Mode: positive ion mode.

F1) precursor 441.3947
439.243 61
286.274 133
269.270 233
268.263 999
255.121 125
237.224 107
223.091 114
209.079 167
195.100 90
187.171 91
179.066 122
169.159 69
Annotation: Tentative composition C27H53O4+. A better scan would help confirm this. RT = 6.4 min

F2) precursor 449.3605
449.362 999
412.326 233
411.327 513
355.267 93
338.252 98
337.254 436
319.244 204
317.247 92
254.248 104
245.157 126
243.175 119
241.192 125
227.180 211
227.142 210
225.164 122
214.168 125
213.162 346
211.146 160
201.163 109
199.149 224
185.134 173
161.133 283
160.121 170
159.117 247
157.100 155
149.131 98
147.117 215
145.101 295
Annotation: The ion is C26H50NaO4+. This ion alone may not settle the call. RT = 6.1 min

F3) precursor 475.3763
475.376 999 C28H52NaO4+ (precursor)
473.342 38
304.234 23
303.230 127 C18H32NaO2+ (loss of C10H20O2)
196.140 5
195.135 24 C10H20NaO2+
Annotation: Tentative composition C28H52NaO4+. Confidence 0.84. RT = 6.2 min

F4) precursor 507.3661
507.366 999 C28H52NaO6+ (precursor)
505.446 8
505.392 26
505.289 12
504.359 8
466.353 9
435.346 23
366.271 35
365.265 109
352.254 29
351.252 129 C21H35O4+ (loss of C7H17NaO2)
338.238 23
337.236 93 C18H34NaO4+ (loss of C10H18O2)
336.224 26
335.220 145 C18H32NaO4+ (loss of C10H20O2)
321.209 8
310.208 11
309.201 32
265.140 9
209.075 9
183.095 14
179.102 11
179.068 9 C8H12NaO3+
165.081 8
Annotation: Tentative composition C28H52NaO6+. Confidence 0.55. RT = 6.0 min

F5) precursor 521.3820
521.382 999 C29H54NaO6+ (precursor)
519.398 20
519.369 17
518.377 14
365.268 21 C22H37O4+ (loss of C7H17NaO2)
352.254 14
351.251 92 C19H36NaO4+ (loss of C10H18O2)
350.239 52
349.236 270 C19H34NaO4+ (loss of C10H20O2)
338.242 16
337.234 62 C18H34NaO4+ (loss of C11H20O2)
309.205 14 C18H29O4+
Annotation: C29H54NaO6+; most likely C29H54O6 as [M+Na]+. No structure assigned. A better scan would help confirm this. Confidence 0.75. RT = 6.6 min

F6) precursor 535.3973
535.397 999 C30H56NaO6+ (precursor)
533.419 85
532.391 42
532.334 10
394.315 12
393.300 60 C24H41O4+ (loss of C6H15NaO2)
380.286 21
379.281 114 C21H40NaO4+ (loss of C9H16O2)
365.266 71 C20H38NaO4+ (loss of C10H18O2)
364.284 30
364.254 19
363.284 85
363.250 146 C20H36NaO4+ (loss of C10H20O2)
351.251 37
337.233 64
249.103 9
237.112 13 C13H17O4+
207.136 9 C11H20NaO2+
Annotation: Tentative composition C30H56NaO6+. Confidence 0.65. RT = 6.4 min

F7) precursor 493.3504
493.351 999 C27H50NaO6+ (precursor)
491.318 15
338.241 23
337.237 133 C20H33O4+ (loss of C7H17NaO2)
323.218 33
322.204 44
321.204 296 C17H30NaO4+ (loss of C10H20O2)
309.204 89 C16H30NaO4+ (loss of C11H20O2)
308.198 17
307.186 25
239.161 19 C12H24NaO3+
237.145 14 C12H22NaO3+
179.106 22 C11H15O2+
Annotation: Tentative composition C27H50NaO6+. Confidence 0.67. RT = 6.2 min

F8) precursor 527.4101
357.269 44
356.266 260
355.263 999 C24H35O2+ (loss of C10H20O2)
337.251 58
319.242 41
273.186 65 C18H25O2+
261.185 53 C17H25O2+
259.170 44 C17H23O2+
255.210 39
254.202 73
247.169 111 C16H23O2+
245.154 102 C16H21O2+
241.194 79
227.179 70 C17H23+
227.142 48
215.179 37
213.165 77
209.133 48 C16H17+
199.148 76 C15H19+
187.147 37
185.132 55 C14H17+
183.117 35
171.118 35
161.133 44
159.116 67 C12H15+
157.101 40 C12H13+
147.116 68 C11H15+
145.100 76 C11H13+
Annotation: [M+H-2H2O]+ of C34H58O6; a weak lead is CCCCCCCCCC(=O)OC1CCC2(C)C(C1)CC(O)C1C2CC(O)C2(C)C(C(C)CCC(=O)O)CCC12 or something close to it. Class: Steroids and steroid derivatives. Confidence 0.50. RT = 6.4 min.
Chance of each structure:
CCCCCCCCCC(=O)OC1CCC2(C)C(C1)CC(O)C1C2CC(O)C2(C)C(C(C)CCC(=O)O)CCC12 as [M+H-2H2O]+ (28%)
CC(C)=CCCC(C)=CCOC(=O)CCC(C)C1CCC2C3C(O)CC4CC(O)CCC4(C)C3CC(O)C12C as [M+H-H2O]+ (4%)
CCCCCC=CC=CCOC(=O)CCC(C)C1CCC2C3C(O)CC4CC(O)CCC4(C)C3CC(O)C12C as [M+H-H2O]+ (in silico) (3%)
not listed (65%)

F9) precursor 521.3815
521.381 999
519.374 11
519.342 8
519.286 7
518.377 9
450.366 10
449.360 34 C26H50NaO4+ (loss of C3H4O2)
380.287 10
379.285 23 C23H39O4+ (loss of C6H15NaO2)
367.269 10
366.265 18
365.264 117
352.252 8
351.251 109 C19H36NaO4+ (loss of C10H18O2)
350.238 30
349.236 148 C19H34NaO4+ (loss of C10H20O2)
338.241 18
337.236 84 C18H34NaO4+ (loss of C11H20O2)
337.164 9
197.115 6 C9H18NaO3+
195.136 8 C10H20NaO2+
193.119 12 C10H18NaO2+
179.106 8 C11H15O2+
165.089 8 C8H14NaO2+
Annotation: Tentative composition C29H54NaO6+. Confidence 0.74. RT = 6.2 min

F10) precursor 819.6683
817.602 324
547.434 38
489.399 55
423.324 43
422.335 104
421.329 999
381.191 119
351.180 41
351.134 44
295.146 47
267.122 52 C14H19O5+
237.111 46
235.131 46 C12H20NaO3+
181.085 54 C10H13O3+
177.087 47
Annotation: Tentative composition C48H92NaO8+. A better scan would help confirm this. Confidence 0.72. RT = 6.5 min

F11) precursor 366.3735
366.370 229 C24H48NO+ (precursor)
307.154 79
285.297 203
284.295 999 C18H38NO+ (loss of C6H10)
237.110 64
223.092 51
209.076 65
199.967 112
193.084 58
181.079 58
179.065 60
Annotation: [M+H]+ of C24H47NO; a weak lead is N-cyclohexyloctadecanamide, CCCCCCCCCCCCCCCCCC(=O)NC1CCCCC1 or something close to it. A better scan would help confirm this. Confidence 0.68. RT = 6.3 min.
Chance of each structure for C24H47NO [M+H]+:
N-cyclohexyloctadecanamide, CCCCCCCCCCCCCCCCCC(=O)NC1CCCCC1 (68%)
not listed (32%)

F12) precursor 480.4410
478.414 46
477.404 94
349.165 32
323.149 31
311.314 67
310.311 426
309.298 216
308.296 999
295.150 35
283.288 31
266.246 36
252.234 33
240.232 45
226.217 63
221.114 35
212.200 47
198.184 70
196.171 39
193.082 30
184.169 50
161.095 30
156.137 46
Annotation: Tentative composition C30H58NO3+. RT = 6.7 min

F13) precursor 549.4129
549.413 999 C31H58NaO6+ (precursor)
547.403 15
547.317 5
546.407 16
408.324 7
407.316 27 C25H43O4+ (loss of C6H15NaO2)
394.302 26
393.299 80 C24H41O4+ (loss of C7H17NaO2)
380.285 22
379.280 52
378.270 24
377.266 124 C21H38NaO4+ (loss of C10H20O2)
366.269 12
365.266 37 C20H38NaO4+ (loss of C11H20O2)
352.260 5
351.251 66 C19H36NaO4+ (loss of C12H22O2)
338.239 18
337.234 66 C18H34NaO4+
298.346 7
237.222 8 C16H29O+
237.108 9
221.154 7 C14H21O2+
209.078 6 C9H14NaO4+
195.137 7 C12H19O2+
165.087 8
Annotation: Tentative composition C31H58NaO6+. RT = 6.7 min

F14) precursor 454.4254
264.241 190
263.236 999
246.230 223
245.227 894 C18H29+
221.225 134 C16H29+
221.188 92
219.210 117 C16H27+
207.175 145 C14H23O+
203.178 92 C15H23+
193.158 259 C13H21O+
189.163 302 C14H21+
179.179 129 C13H23+
179.143 318 C12H19O+
177.163 125 C13H21+
175.148 333 C13H19+
173.154 84 C10H21O2+
167.143 101 C11H19O+
165.162 145
165.128 327 C11H17O+
163.148 322 C12H19+
162.134 90
161.133 561 C12H17+
153.129 137
151.147 153 C11H19+
151.112 291 C10H15O+
149.132 462 C11H17+
148.120 196
147.116 739 C11H15+
Annotation: Tentative composition C28H56NO3+. A better scan would help confirm this. Confidence 0.90. RT = 6.2 min

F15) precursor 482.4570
330.332 32
329.324 237
328.321 999 C20H42NO2+ (loss of C10H18O)
311.314 270
310.311 936 C20H40NO+ (loss of C10H20O2)
184.167 39
173.152 41
156.137 32
Annotation: C30H60NO3+; most likely C30H59NO3 as [M+H]+. No structure assigned. Class: Fatty Acyls. A better scan would help confirm this. Confidence 0.89. RT = 6.5 min.
Chance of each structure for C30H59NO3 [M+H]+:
CCCCCCCCCCCCCCCC(=O)OCCNC(=O)CCCCCCCCCCC (in silico) (13%)
not listed (87%)

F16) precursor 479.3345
479.335 999 C26H48NaO6+ (precursor)
310.208 48
309.204 234 C16H30NaO4+ (loss of C10H18O2)
308.190 58
307.188 413 C16H28NaO4+ (loss of C10H20O2)
Annotation: Tentative composition C26H48NaO6+. Confidence 0.89. RT = 5.9 min

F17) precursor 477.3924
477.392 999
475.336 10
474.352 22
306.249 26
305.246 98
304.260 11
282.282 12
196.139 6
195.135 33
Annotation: The ion is C28H54NaO4+. This ion alone may not settle the call. RT = 6.6 min

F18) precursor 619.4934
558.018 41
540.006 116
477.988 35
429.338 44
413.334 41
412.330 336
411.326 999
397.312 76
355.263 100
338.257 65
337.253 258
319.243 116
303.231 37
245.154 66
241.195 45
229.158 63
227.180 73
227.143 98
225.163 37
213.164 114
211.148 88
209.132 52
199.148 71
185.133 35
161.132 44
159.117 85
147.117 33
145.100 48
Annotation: Tentative composition C38H67O6+. Some main peaks are unassigned, so the spectrum may be mixed. RT = 6.2 min

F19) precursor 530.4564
359.314 259
358.311 999 C24H40NO+ (loss of C10H20O2)
342.288 33
341.285 127 C24H37O+ (loss of C10H23NO2)
323.274 97
163.148 39
149.133 43 C11H17+
Annotation: Tentative composition C34H60NO3+. A better scan would help confirm this. Confidence 0.55. RT = 6.7 min

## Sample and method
Mass spectrometer: maXis
Study design: Synthetic mixtures of acyl esters were made by esterification with fatty acids of different chain lengths and analysed by LC-MS/MS to create reference MS/MS spectra. These spectra support reverse metabolomics searches of public data. No biological comparison is designed.
Preparation in this study: Chemically synthesized acyl ester mixtures; LC-MS/MS on Bruker maXis HD Q-ToF, Kinetex polar C18 column, water/acetonitrile with 0.1% formic acid gradient, positive mode.
Sample: run type: standard; method: LC-MS/MS, maXis Q-ToF, positive mode; material: synthetic acyl ester mixture with fatty acid C10:0
Project: Synthetic mixtures of acyl esters
Accession: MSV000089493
